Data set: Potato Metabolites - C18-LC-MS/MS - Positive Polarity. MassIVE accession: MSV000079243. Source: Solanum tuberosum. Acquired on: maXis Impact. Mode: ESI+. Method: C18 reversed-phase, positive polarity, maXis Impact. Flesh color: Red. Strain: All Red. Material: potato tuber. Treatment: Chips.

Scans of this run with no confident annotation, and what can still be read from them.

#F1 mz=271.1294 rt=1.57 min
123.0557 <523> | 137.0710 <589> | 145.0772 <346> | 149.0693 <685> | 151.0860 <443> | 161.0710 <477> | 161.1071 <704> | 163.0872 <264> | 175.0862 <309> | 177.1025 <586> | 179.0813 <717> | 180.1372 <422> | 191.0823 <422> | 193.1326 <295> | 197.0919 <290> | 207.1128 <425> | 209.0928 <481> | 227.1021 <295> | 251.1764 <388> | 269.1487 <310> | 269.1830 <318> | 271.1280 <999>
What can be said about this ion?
Likely formula C12H18N2O5 ([M+H]+, ion C12H19N2O5+).
Annotated peaks: 123.0557 C6H7N2O+ loss of C6H12O4 | 137.0710 C7H9N2O+ loss of C5H10O4 | 151.0860 C8H11N2O+ loss of C4H8O4 | 161.0710 C9H9N2O+ loss of C3H10O4 | 161.1071 C10H13N2+ loss of C2H6O5 | 163.0872 C9H11N2O+ loss of C3H8O4 | 175.0862 C10H11N2O+ loss of C2H8O4 | 177.1025 C10H13N2O+ loss of C2H6O4 | 179.0813 C9H11N2O2+ loss of C3H8O3 | 180.1372 C11H18NO+ loss of CHNO4 | 191.0823 C10H11N2O2+ loss of C2H8O3 | 193.1326 C11H17N2O+ loss of CH2O4 | 197.0919 C9H13N2O3+ loss of C3H6O2 | 207.1128 C11H15N2O2+ loss of CH2O2 + H2O | 209.0928 C10H13N2O3+ loss of C2H6O2 | 227.1021 C10H15N2O4+ loss of C2H4O | 271.1280 C12H19N2O5+ (precursor)
Candidates for C12H18N2O5 [M+H]+, with the chance of each: COC1C(c2nc(C)c(=O)[nH]c2C)OC(CO)C1O, p=18% | 6-(phenylhydrazinylidene)hexane-1,2,3,4,5-pentol, OCC(O)C(O)C(O)C(O)C=NNc1ccccc1, p=6% | not listed, p=76%

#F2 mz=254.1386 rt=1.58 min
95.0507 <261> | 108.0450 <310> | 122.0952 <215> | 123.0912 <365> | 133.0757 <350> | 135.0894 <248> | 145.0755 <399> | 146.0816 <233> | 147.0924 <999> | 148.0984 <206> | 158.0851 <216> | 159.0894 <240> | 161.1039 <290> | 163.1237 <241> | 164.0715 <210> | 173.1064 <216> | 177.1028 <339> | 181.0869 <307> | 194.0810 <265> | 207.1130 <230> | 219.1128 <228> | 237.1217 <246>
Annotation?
Best ion formula, uncertain: C13H20NO4+. This spectrum alone may not be enough to confirm it. Much of the strong signal is not assigned to this ion.

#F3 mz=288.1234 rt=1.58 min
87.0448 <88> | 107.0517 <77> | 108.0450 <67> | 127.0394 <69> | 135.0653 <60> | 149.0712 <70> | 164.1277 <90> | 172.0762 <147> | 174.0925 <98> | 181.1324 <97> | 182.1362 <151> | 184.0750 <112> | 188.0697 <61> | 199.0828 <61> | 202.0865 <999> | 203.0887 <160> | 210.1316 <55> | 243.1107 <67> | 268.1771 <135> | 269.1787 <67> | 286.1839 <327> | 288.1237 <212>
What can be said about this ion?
Likely formula C16H17NO4 ([M+H]+, ion C16H18NO4+).
Annotated peaks: 87.0448 C4H7O2+ | 108.0450 C6H6NO+ loss of C10H12O3 | 127.0394 C6H7O3+ loss of C10H11NO | 135.0653 C5H11O4+ loss of C11H7N | 172.0762 C11H10NO+ loss of C5H8O3 | 174.0925 C11H12NO+ loss of C5H6O3 | 184.0750 C12H10NO+ loss of C4H8O3 | 188.0697 C11H10NO2+ loss of C5H8O2 | 202.0865 C12H12NO2+ loss of C4H6O2 | 288.1237 C16H18NO4+ (precursor)
Candidates for C16H17NO4 [M+H]+, with the chance of each: Cc1cc(C)cc(NC(=O)C2C3C=CC(O3)C2C(=O)O)c1, p=9% | flexinine, OC1CC2N3CCC2(c2cc4c(cc2C3)OCO4)C2OC12, p=7% | CCc1ccccc1NC(=O)C1C2C=CC(O2)C1C(=O)O, p=4% | not listed, p=80%

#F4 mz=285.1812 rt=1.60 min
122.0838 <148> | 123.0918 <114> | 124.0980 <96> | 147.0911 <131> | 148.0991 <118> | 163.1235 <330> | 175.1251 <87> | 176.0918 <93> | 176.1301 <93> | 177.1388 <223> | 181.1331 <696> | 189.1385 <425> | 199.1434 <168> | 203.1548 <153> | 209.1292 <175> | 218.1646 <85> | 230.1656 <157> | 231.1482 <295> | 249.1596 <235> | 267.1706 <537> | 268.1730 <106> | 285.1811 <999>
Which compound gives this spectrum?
Best ion formula, uncertain: C14H25N2O4+. A better scan would help confirm this.
Annotated peaks: 122.0838 C7H10N2+• | 123.0918 C7H11N2+ loss of C7H14O4 | 147.0911 C9H11N2+ loss of C5H14O4 | 148.0991 C9H12N2+• | 163.1235 C10H15N2+ loss of C4H10O4 | 176.0918 C7H14NO4+ loss of C7H11N | 176.1301 C11H16N2+• | 177.1388 C11H17N2+ loss of C3H8O4 | 181.1331 C10H17N2O+ loss of C4H8O3 | 189.1385 C12H17N2+ loss of C2H8O4 | 199.1434 C10H19N2O2+ loss of C4H6O2 | 203.1548 C13H19N2+ loss of CH6O4 | 209.1292 C11H17N2O2+ loss of C3H8O2 | 231.1482 C14H19N2O+ loss of 3 H2O | 249.1596 C14H21N2O2+ loss of 2 H2O | 267.1706 C14H23N2O3+ loss of H2O | 285.1811 C14H25N2O4+ (precursor)

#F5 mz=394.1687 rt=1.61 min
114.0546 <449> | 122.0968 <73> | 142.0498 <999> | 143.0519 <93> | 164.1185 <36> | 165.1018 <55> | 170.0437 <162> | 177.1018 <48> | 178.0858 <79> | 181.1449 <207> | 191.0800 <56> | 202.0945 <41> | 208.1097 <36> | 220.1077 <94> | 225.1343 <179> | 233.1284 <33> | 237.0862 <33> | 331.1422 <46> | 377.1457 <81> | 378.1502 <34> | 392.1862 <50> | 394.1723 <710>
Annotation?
Likely formula C17H23N5O6 ([M+H]+, ion C17H24N5O6+). Likely class: Carboxylic acids and derivatives.
Annotated peaks: 114.0546 C5H8NO2+ | 122.0968 C8H12N+ | 142.0498 C6H8NO3+ | 165.1018 C9H13N2O+ | 170.0437 C7H8NO4+ | 177.1018 C10H13N2O+ | 178.0858 C10H12NO2+ | 181.1449 C9H17N4+ | 220.1077 C11H14N3O2+ loss of C6H10N2O4 | 331.1422 C16H19N4O4+ loss of CH5NO2 | 377.1457 C17H21N4O6+ loss of NH3 | 394.1723 C17H24N5O6+ (precursor)

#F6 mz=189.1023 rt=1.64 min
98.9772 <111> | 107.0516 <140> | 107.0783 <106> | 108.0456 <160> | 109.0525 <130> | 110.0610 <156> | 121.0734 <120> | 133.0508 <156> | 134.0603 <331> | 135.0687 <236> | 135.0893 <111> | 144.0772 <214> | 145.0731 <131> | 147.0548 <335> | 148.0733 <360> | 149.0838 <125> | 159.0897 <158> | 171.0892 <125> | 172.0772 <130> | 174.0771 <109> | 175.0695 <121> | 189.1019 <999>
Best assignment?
Composition C11H13N2O+; not identified further.

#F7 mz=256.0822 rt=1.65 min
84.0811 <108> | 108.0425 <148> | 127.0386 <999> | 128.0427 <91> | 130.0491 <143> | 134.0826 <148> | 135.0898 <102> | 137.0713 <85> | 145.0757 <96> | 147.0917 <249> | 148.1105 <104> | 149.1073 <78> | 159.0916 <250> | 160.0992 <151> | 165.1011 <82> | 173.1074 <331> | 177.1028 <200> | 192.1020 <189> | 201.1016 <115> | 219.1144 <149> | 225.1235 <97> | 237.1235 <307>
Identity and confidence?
Likely formula C11H13NO6 ([M+H]+, ion C11H14NO6+).

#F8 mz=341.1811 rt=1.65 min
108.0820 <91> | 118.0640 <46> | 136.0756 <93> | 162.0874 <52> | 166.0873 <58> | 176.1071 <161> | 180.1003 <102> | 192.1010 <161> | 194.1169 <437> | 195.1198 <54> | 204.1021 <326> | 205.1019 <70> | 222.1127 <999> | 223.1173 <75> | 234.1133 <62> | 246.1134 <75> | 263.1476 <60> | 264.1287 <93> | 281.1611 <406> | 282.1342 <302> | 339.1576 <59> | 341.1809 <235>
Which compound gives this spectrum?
Losses from the precursor: C2H4O2 to 281.1611. Fragments with one fitting formula: 166.0873 C9H12NO2+. Formula candidates: C15H25N4O5+ (score 0.09, explains 86%). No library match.

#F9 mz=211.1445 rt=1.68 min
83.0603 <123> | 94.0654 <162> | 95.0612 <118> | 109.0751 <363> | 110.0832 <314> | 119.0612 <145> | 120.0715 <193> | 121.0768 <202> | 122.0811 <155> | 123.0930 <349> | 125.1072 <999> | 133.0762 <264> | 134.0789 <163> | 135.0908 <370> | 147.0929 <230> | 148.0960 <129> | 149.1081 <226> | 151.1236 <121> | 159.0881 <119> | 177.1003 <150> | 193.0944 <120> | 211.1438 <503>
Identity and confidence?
Likely formula C11H18N2O2 ([M+H]+, ion C11H19N2O2+).
Annotated peaks: 83.0603 C4H7N2+ loss of C7H12O2 | 94.0654 C6H8N+ loss of C5H11NO2 | 95.0612 C5H7N2+ loss of C6H12O2 | 109.0751 C6H9N2+ loss of C5H10O2 | 121.0768 C7H9N2+ loss of C4H10O2 | 125.1072 C7H13N2+ loss of C4H6O2 | 133.0762 C8H9N2+ loss of C3H10O2 | 135.0908 C8H11N2+ loss of C3H8O2 | 149.1081 C9H13N2+ loss of C2H6O2 | 151.1236 C9H15N2+ loss of C2H4O2 | 211.1438 C11H19N2O2+ (precursor)

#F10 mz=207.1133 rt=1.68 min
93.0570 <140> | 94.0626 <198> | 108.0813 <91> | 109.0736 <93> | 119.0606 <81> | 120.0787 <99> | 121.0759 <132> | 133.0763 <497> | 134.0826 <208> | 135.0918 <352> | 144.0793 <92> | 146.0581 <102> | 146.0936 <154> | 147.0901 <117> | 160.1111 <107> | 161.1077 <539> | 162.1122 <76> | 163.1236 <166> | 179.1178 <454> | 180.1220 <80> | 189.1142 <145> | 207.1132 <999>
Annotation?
Likely formula C11H14N2O2 ([M+H]+, ion C11H15N2O2+).
Annotated peaks: 93.0570 C6H7N+• | 108.0813 C7H10N+ loss of C4H5NO2 | 119.0606 C7H7N2+ loss of C4H8O2 | 121.0759 C7H9N2+ loss of C4H6O2 | 133.0763 C8H9N2+ loss of C3H6O2 | 135.0918 C8H11N2+ loss of C3H4O2 | 161.1077 C10H13N2+ loss of CH2O2 | 163.1236 C10H15N2+ loss of CO2 | 179.1178 C10H15N2O+ loss of CO | 207.1132 C11H15N2O2+ (precursor)

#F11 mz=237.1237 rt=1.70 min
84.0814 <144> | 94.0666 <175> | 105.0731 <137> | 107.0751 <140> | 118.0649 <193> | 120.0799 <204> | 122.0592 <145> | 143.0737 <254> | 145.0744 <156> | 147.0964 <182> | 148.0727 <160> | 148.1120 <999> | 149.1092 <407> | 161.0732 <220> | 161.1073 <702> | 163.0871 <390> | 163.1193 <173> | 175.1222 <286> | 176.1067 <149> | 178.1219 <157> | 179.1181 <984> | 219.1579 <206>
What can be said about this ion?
Best ion formula, uncertain: C12H17N2O3+.
Annotated peaks: 84.0814 C5H10N+ loss of C7H7NO3 | 118.0649 C8H8N+ loss of C4H9NO3 | 120.0799 C8H10N+ loss of C4H7NO3 | 122.0592 C7H8NO+ loss of C5H9NO2 | 143.0737 C10H9N+• | 148.1120 C10H14N+ loss of C2H3NO3 | 161.1073 C10H13N2+ loss of C2H4O3 | 163.0871 C9H11N2O+ loss of C3H6O2 | 175.1222 C11H15N2+ loss of CH2O3 | 176.1067 C11H14NO+ loss of CH3NO2 | 178.1219 C11H16NO+ loss of CHNO2 | 179.1181 C10H15N2O+ loss of C2H2O2

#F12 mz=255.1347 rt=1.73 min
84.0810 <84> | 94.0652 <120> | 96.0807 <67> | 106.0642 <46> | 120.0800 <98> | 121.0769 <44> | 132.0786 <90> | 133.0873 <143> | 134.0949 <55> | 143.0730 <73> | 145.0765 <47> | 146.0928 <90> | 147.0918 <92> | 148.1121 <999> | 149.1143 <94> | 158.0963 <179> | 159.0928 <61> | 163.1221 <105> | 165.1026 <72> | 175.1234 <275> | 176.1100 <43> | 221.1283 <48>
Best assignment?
Likely formula C12H18N2O4 ([M+H]+, ion C12H19N2O4+).
Annotated peaks: 84.0810 C5H10N+ loss of C7H9NO4 | 94.0652 C6H8N+ loss of C6H11NO4 | 96.0807 C6H10N+ loss of C6H9NO4 | 106.0642 C7H8N+ loss of C5H11NO4 | 120.0800 C8H10N+ loss of C4H9NO4 | 121.0769 C7H9N2+ loss of C5H10O4 | 133.0873 C9H11N+• | 145.0765 C9H9N2+ loss of C3H10O4 | 147.0918 C9H11N2+ loss of C3H8O4 | 148.1121 C10H14N+ loss of C2H5NO4 | 158.0963 C11H12N+ loss of CH7NO4 | 159.0928 C10H11N2+ loss of C2H8O4 | 163.1221 C10H15N2+ loss of C2H4O4 | 165.1026 C9H13N2O+ loss of C3H6O3 | 175.1234 C11H15N2+ loss of CH4O4
Candidates for C12H18N2O4 [M+H]+, with the chance of each: pyrraline, NC(CCCCn1c(C=O)ccc1CO)C(=O)O, p=30% | not listed, p=70%

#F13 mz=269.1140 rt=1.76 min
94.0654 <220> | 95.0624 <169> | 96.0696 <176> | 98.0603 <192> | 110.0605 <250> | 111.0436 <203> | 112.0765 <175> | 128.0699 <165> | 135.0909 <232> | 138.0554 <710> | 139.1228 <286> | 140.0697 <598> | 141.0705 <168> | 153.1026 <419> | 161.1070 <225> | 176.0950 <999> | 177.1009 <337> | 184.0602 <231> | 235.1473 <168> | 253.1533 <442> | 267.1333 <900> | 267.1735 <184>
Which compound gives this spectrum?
Fragments with one fitting formula: 161.1070 C10H13N2+, 139.1228 C8H15N2+, 138.0554 C7H8NO2+, 112.0765 C6H10NO+, 94.0654 C6H8N+. No formula scored well. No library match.

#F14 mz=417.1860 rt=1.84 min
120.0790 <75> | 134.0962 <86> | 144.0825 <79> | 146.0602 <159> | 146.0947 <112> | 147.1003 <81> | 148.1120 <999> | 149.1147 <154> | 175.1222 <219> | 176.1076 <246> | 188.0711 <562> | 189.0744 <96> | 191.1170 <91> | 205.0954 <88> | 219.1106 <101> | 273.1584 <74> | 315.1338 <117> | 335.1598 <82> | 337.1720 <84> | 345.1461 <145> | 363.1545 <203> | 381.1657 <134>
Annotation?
Losses from the precursor: 2 H2O to 381.1657, 3 H2O to 363.1545. Fragments with one fitting formula: 148.1120 C10H14N+, 134.0962 C9H12N+. Formula candidates: C18H29N2O9+ (score 0.24, explains 92%). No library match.

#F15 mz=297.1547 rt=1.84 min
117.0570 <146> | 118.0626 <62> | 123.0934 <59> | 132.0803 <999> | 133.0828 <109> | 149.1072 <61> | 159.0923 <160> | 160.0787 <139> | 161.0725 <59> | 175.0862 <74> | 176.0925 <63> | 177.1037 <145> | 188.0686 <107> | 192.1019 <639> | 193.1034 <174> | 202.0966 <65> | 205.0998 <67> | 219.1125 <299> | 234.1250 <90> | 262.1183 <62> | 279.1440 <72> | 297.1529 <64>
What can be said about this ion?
Best ion formula, uncertain: C13H21N4O4+.
Annotated peaks: 117.0570 C8H7N+• | 132.0803 C9H10N+ loss of C4H11N3O4 | 149.1072 C9H13N2+ loss of C4H8N2O4 | 159.0923 C10H11N2+ loss of C3H10N2O4 | 175.0862 C10H11N2O+ loss of C3H10N2O3 | 176.0925 C7H14NO4+ loss of C6H7N3 | 192.1019 C11H14NO2+ loss of C2H7N3O2 | 202.0966 C11H12N3O+ loss of C2H9NO3 | 219.1125 C12H15N2O2+ loss of CH6N2O2 | 234.1250 C12H16N3O2+ loss of CH5NO2 | 262.1183 C13H16N3O3+ loss of H2O + NH3 | 279.1440 C13H19N4O3+ loss of H2O | 297.1529 C13H21N4O4+ (precursor)
Candidates for C13H20N4O4 [M+H]+, with the chance of each: COC(=O)C(CCCNC(=N)N)n1c(C=O)ccc1CO (in silico), p=15% | not listed, p=85%
